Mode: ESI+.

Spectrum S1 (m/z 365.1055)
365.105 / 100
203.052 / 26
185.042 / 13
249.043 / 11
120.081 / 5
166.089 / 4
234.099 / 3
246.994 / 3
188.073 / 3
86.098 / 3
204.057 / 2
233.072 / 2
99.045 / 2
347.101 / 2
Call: Precursor loses C6H10O5 to 203.052, C6H12O6 to 185.042. Small ions: 120.081 C8H10N+. RT = 33 s

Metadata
Source given for the study: environmental samples
MS platform: Q Exactive
Sample metadata: material: surface swab; extract: 50% ethanol swab; setting: roommates apartment
Study: MS Human Habitat Group 4
